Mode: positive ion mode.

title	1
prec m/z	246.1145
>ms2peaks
76.023 (75) C2H6NS+ (C9H14O3 lost)
83.087 (184) C6H11+ (C5H9NO3S lost)
88.040 (786) C3H6NO2+ (C8H14OS lost)
88.060 (75)
89.044 (189)
91.064 (80)
104.999 (88) C3H5O2S+ (C8H15NO lost)
109.103 (218)
121.104 (78)
122.026 (1000) C3H8NO2S+ (C8H12O lost)
127.055 (138) C10H7+ (CH13NO3S lost)
133.100 (239) C10H13+ (CH7NO3S lost)
137.037 (75)
139.056 (92) C8H11S+ (C3H9NO3 lost)
145.097 (107)
151.075 (254) C9H11O2+ (C2H9NOS lost)
153.071 (96)
156.062 (126)
161.096 (82) C11H13O+ (H7NO2S lost)
165.091 (107) C10H13O2+ (CH7NOS lost)
171.088 (90)
177.088 (90) C11H13O2+ (H7NOS lost)
189.164 (113)
190.164 (126)
201.084 (107)
203.098 (94)
221.134 (109)
223.111 (155)
229.091 (151)
Assignment: Best ion formula, uncertain: C11H20NO3S+. It comes off at 275 s.

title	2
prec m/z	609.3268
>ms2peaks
124.075 (81) C7H10NO+
134.093 (20)
136.074 (21)
138.087 (23)
164.070 (51) C9H10NO2+
168.106 (20)
178.089 (23)
180.101 (1000) C10H14NO2+
181.104 (109)
182.078 (63)
204.086 (26)
208.123 (22)
257.128 (20)
287.138 (66) C16H19N2O3+
301.156 (21)
303.168 (709) C17H23N2O3+
304.172 (148)
305.186 (104)
317.150 (21)
411.215 (40)
429.227 (44)
447.236 (41)
482.226 (51)
484.245 (246)
485.247 (47)
527.201 (20)
545.209 (41)
563.220 (57)
586.240 (47)
587.248 (31)
606.219 (22)
607.217 (26)
607.310 (103)
609.329 (335) precursor
Assignment: Ion C33H45N4O7+, likely [M+H]+ of C33H44N4O7; structure open. It comes off at 276 s.
Ranked candidates for C33H44N4O7 [M+H]+: CCC1=C(C)C(Cc2[nH]c(Cc3[nH]c(CC4NC(=O)C(C)=C4CCO)c(C)c3CCC(=O)O)c(CCC(=O)O)c2C)NC1=O 0.30 | CC=C1C(=O)NC(Cc2[nH]c(Cc3[nH]c(=CC4NC(=O)C(C)C4CC)c(=CO)c3CCC(=O)O)c(CCC(=O)O)c2C)C1C 0.04 | CCC1C(=O)NC(Cc2[nH]c(Cc3[nH]c(C=C4NC(=O)C(C)C4CC)c(C)c3CCC(=O)O)c(CCC(=O)O)c2C)C1=CO 0.04 | none of these 0.62

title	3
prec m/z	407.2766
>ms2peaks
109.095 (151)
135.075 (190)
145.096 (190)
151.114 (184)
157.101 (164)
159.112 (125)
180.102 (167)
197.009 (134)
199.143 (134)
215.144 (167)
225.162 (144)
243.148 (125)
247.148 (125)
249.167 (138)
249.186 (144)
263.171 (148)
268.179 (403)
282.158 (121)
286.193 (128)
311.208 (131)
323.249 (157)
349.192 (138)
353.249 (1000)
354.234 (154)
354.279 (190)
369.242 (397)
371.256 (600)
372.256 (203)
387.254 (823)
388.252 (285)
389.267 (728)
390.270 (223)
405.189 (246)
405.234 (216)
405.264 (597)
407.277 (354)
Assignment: Best ion formula, uncertain: C24H39O5+. It comes off at 276 s.

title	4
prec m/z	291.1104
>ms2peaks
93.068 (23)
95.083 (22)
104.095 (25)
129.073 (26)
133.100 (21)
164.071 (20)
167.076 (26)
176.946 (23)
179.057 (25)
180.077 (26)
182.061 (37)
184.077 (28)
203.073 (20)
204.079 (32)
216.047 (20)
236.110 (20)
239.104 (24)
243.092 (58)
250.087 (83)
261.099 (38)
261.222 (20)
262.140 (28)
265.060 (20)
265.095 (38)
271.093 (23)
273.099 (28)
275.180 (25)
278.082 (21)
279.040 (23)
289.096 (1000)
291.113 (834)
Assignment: Best ion formula, uncertain: C18H15N2O2+. It comes off at 280 s.

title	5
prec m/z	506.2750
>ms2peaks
91.060 (64)
119.087 (109) C6H15S+
121.031 (56) C4H9O2S+
126.127 (56)
137.841 (61)
171.111 (71)
207.114 (61) C16H15+
207.153 (61)
208.135 (57) C9H22NO2S+
209.123 (59)
211.146 (140) C16H19+
213.157 (66)
227.179 (69)
239.168 (57)
245.118 (56)
246.153 (64) C12H24NO2S+
251.794 (56)
261.186 (98)
355.261 (1000)
356.264 (286)
357.262 (143)
373.273 (774) C21H41O3S+ (C3H3NO5 lost)
374.280 (300)
391.285 (133) C21H43O4S+ (C3HNO4 lost)
405.353 (66)
408.304 (241)
409.284 (71)
413.261 (693)
445.230 (89)
454.338 (76)
459.190 (62)
472.356 (59)
486.230 (84)
503.310 (71)
504.255 (71)
504.298 (69)
Assignment: Composition C24H44NO8S+; not identified further. A better scan would help confirm this. It comes off at 284 s.

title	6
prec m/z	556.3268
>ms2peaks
107.085 (92) C8H11+
119.086 (94) C9H11+
126.021 (170) C2H8NO3S+
159.115 (100) C12H15+
175.147 (68) C13H19+
199.145 (74) C15H19+
201.163 (110) C15H21+
209.121 (72)
217.176 (64) C12H25O3+
227.178 (118) C17H23+
241.192 (78) C18H25+
253.189 (80)
269.185 (74)
279.202 (62)
355.261 (98)
367.310 (83)
373.280 (74)
377.284 (114)
378.284 (64)
395.290 (82) C27H39O2+ (C2H11NO5S lost)
455.312 (153)
457.325 (163) C29H45O4+ (H5NO3S lost)
458.327 (80)
473.323 (127)
502.297 (229) C29H44NO4S+ (3 H2O lost)
504.299 (75)
513.221 (86)
520.308 (1000) C29H46NO5S+ (2 H2O lost)
521.312 (237)
522.316 (114)
531.238 (98)
538.323 (179) C29H48NO6S+ (H2O lost)
541.313 (62)
554.323 (88)
554.359 (79)
556.323 (95) precursor
Assignment: Best ion formula, uncertain: C29H50NO7S+. A better scan would help confirm this. It comes off at 288 s.

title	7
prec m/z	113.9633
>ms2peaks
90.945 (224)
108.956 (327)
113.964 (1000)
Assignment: Reads as iron adduct ion (FeC2H4NO+). It comes off at 289 s.

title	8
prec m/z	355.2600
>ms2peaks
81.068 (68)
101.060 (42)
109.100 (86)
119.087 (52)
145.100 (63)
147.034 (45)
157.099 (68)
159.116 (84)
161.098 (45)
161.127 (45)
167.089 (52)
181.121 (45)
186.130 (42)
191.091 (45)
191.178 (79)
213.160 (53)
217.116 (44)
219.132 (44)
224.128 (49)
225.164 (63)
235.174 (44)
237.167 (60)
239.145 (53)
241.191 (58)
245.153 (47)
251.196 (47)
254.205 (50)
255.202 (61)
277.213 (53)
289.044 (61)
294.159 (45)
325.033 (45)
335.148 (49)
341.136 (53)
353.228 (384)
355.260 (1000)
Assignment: Composition C24H35O2+; not identified further. A better scan would help confirm this. It comes off at 291 s.

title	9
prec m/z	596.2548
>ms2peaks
180.102 (137) C10H14NO2+
184.121 (87)
197.127 (83)
208.059 (80) C10H10NO4+
211.121 (94)
213.160 (146)
227.140 (194) C16H19O+
227.175 (82)
241.192 (108) C18H25+
299.135 (89)
314.074 (109)
315.086 (227)
319.238 (170) C24H31+
329.098 (94)
337.253 (285)
338.252 (146)
343.157 (109)
344.172 (220)
345.175 (139) C13H29O10+
462.115 (99)
462.206 (95)
462.269 (1000)
463.263 (144)
464.267 (87)
468.235 (99)
470.265 (82)
480.275 (528)
481.285 (135)
498.290 (328) C26H44NO6S+ (H2O4S lost)
499.756 (85)
500.216 (85) C24H38NO6S2+ (C2H8O4 lost)
505.119 (167)
516.308 (85)
593.337 (378)
594.273 (194)
594.333 (158)
Assignment: Best ion formula, uncertain: C26H46NO10S2+. It comes off at 292 s.
Ranked candidates for C26H45NO10S2 [M+H]+: 3-Sulfocholyltaurine, CC(CCC(=O)NCCS(=O)(=O)O)C1CCC2C3C(O)CC4CC(OS(=O)(=O)O)CCC4(C)C3CC(O)C12C 0.14 | CC(CCC(=O)NCCS(=O)(=O)O)C1CCC2C3C(OS(=O)(=O)O)CC4CC(O)CCC4(C)C3CC(O)C12C 0.08 | CC(CCC(=O)NCCS(=O)(=O)O)C1CCC2C3C(OS(=O)(=O)O)C(O)C4CC(O)CCC4(C)C3CCC12C 0.04 | none of these 0.74

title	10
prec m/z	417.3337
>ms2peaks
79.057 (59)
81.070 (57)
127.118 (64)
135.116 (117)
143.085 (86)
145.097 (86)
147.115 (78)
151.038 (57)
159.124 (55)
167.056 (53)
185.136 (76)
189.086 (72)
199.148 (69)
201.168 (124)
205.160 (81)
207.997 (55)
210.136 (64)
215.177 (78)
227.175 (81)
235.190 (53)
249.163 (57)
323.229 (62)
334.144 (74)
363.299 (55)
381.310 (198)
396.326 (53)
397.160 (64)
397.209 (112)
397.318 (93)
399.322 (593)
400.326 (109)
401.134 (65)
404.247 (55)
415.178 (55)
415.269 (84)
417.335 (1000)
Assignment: Best ion formula, uncertain: C27H45O3+. It comes off at 293 s.

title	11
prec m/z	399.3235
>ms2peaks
95.085 (86) C7H11+
105.072 (49)
129.068 (71) C10H9+
131.085 (77) C10H11+
133.104 (81)
145.088 (75)
147.116 (107) C11H15+
159.115 (50) C12H15+
161.917 (52)
162.019 (99)
167.070 (53)
185.125 (98)
186.022 (61)
191.107 (61) C12H15O2+
199.146 (122) C15H19+
213.163 (104) C16H21+ (C11H22O2 lost)
215.179 (96) C16H23+ (C11H20O2 lost)
227.178 (49) C17H23+ (C10H20O2 lost)
237.145 (50)
239.166 (81)
253.184 (50)
267.215 (71)
273.225 (62)
285.222 (77) C20H29O+ (C7H14O lost)
299.231 (54)
315.229 (68) C21H31O2+ (C6H12 lost)
319.260 (47) C21H35O2+ (C6H8 lost)
325.255 (65)
361.237 (49)
363.307 (72)
380.155 (54)
381.313 (1000) C27H41O+ (H2O lost)
382.313 (193)
383.324 (95)
397.302 (87)
399.322 (598) precursor
Assignment: Best ion formula, uncertain: C27H43O2+. It comes off at 294 s.
Ranked candidates: epoxy-7alpha-hydroxycholesterol, CC(CCC1OC1(C)C)C1CCC2C3C(O)C=C4CC(O)CCC4(C)C3CCC12C as [M+H-H2O]+ 0.14 | Calcitriol, C=C1C(=CC=C2CCCC3(C)C2CCC3C(C)CCCC(C)(C)O)CC(O)CC1O as [M+H-H2O]+ 0.08 | Secalciferol, C=C1CCC(O)CC1=CC=C1CCCC2(C)C1CCC2C(C)CCC(O)C(C)(C)O as [M+H-H2O]+ 0.08 | CC(C)=CCCC(C)C1CCC2C3CC=C4CC(O)CCC4(C)C3CC(=O)C12C as [M+H]+ 0.07 | Tacalcitol, C=C1C(=CC=C2CCCC3(C)C2CCC3C(C)CCC(O)C(C)C)CC(O)CC1O as [M+H-H2O]+ 0.03 | none of these 0.60

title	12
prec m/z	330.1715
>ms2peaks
81.071 (27)
95.086 (25)
97.098 (24)
121.101 (25)
122.026 (68) C3H8NO2S+
128.999 (28) C5H5O2S+
139.023 (43)
141.125 (142) C9H17O+ (C7H11NO3S lost)
155.088 (33) C9H15S+ (C7H13NO4 lost)
157.105 (117) C9H17S+ (C7H11NO4 lost)
161.129 (80)
189.129 (36) C10H21OS+ (C6H7NO3 lost)
189.161 (34) C14H21+ (C2H7NO4S lost)
197.137 (24)
198.129 (54) C11H20NS+ (C5H8O4 lost)
208.168 (314) C13H22NO+ (C3H6O3S lost)
209.151 (285) C13H21O2+ (C3H7NO2S lost)
210.156 (76)
223.113 (34) C13H19OS+ (C3H9NO3 lost)
225.129 (674) C13H21OS+ (C3H7NO3 lost)
226.132 (86)
226.179 (43) C13H24NO2+ (C3H4O2S lost)
232.166 (29) C15H22NO+ (CH6O3S lost)
241.121 (54)
244.140 (65)
249.132 (41) C15H21OS+ (CH7NO3 lost)
260.151 (24)
266.156 (91) C15H24NOS+ (CH2O2 + H2O lost)
270.148 (62) C14H24NO2S+ (C2H4O2 lost)
279.231 (25)
291.131 (28)
312.160 (172) C16H26NO3S+ (H2O lost)
313.120 (37)
313.145 (47) C16H25O4S+ (NH3 lost)
314.150 (36)
330.171 (1000) precursor
Assignment: Ion C16H28NO4S+, likely [M+H]+ of C16H27NO4S; structure open. It comes off at 297 s.

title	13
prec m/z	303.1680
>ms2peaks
81.072 (35)
121.084 (38) C5H13O3+ (C12H10N2 lost)
138.089 (36) C8H12NO+ (C9H11NO2 lost)
166.086 (115) C9H12NO2+ (C8H11NO lost)
178.088 (37)
182.104 (38)
184.108 (46)
185.109 (60)
197.106 (40) C13H13N2+ (C4H10O3 lost)
206.109 (136)
213.103 (65) C13H13N2O+ (C4H10O2 lost)
214.103 (60)
215.116 (274) C13H15N2O+ (C4H8O2 lost)
215.154 (65) C14H19N2+ (C3H4O3 lost)
224.122 (271)
226.122 (92) C15H16NO+ (C2H7NO2 lost)
227.120 (41)
229.126 (116)
230.140 (66)
231.145 (43)
233.127 (204) C13H17N2O2+ (C4H6O lost)
242.144 (99)
243.146 (650) C15H19N2O+ (C2H4O2 lost)
244.151 (186)
251.137 (181) C13H19N2O3+ (C4H4 lost)
253.112 (47)
260.146 (97)
269.110 (37)
271.120 (53)
275.171 (36) C16H23N2O2+ (CO lost)
283.148 (40)
285.153 (57)
286.139 (61) C17H20NO3+ (NH3 lost)
288.145 (36)
301.152 (40)
303.170 (1000) precursor
Assignment: Ion C17H23N2O3+, likely [M+H]+ of C17H22N2O3; structure open. A better scan would help confirm this. It comes off at 297 s.
Ranked candidates for C17H22N2O3 [M+H]+: 13-O-Acetylbaptifoline, CC(=O)OC1CCN2CC3CC(Cn4c3cccc4=O)C2C1 0.07 | CCC1=C(C)C(=O)NC1=Cc1[nH]c(C)c(CCC(=O)O)c1C 0.04 | none of these 0.89

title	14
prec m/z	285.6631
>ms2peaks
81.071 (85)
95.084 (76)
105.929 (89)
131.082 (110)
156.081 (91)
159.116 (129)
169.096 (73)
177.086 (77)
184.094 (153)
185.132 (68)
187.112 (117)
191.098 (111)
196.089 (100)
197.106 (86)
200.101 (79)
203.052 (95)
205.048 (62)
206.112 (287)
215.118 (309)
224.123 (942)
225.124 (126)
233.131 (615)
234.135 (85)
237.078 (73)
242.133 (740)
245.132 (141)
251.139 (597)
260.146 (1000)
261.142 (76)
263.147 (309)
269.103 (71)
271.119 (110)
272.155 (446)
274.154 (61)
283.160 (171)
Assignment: Low-mass fragments fit 81.071 C6H9+. It comes off at 298 s.

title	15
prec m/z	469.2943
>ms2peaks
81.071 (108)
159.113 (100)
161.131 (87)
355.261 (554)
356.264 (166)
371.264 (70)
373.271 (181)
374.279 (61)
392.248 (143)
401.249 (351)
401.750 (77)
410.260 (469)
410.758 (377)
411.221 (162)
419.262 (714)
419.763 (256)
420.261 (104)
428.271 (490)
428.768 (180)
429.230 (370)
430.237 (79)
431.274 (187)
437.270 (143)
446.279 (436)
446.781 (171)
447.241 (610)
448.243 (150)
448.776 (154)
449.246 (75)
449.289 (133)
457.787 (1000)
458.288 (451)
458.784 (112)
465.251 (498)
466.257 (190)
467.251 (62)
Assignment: Neutral losses: HF to 449.289. Low-mass fragments fit 81.071 C6H9+. It comes off at 300 s.

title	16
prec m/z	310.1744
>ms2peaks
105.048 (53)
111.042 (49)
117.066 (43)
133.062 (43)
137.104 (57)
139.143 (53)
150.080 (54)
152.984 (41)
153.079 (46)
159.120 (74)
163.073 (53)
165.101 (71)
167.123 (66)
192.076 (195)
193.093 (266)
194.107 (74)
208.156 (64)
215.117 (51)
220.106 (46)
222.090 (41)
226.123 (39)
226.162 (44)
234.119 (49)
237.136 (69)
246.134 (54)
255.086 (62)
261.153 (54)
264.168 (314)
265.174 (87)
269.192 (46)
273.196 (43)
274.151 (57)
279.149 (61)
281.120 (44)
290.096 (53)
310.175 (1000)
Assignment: Best ion formula, uncertain: C15H24N3O4+. A better scan would help confirm this. It comes off at 301 s.

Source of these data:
Species: Mus musculus
Instrument: maXis
Treatment: high-fat diet
Method: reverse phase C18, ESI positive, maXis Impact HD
Strain: FVB
Time: 5 months
Health: FVB, NASH driven HCC
Extract: ethanol-water (9:1)
Antibiotics: none
Material: feces
Data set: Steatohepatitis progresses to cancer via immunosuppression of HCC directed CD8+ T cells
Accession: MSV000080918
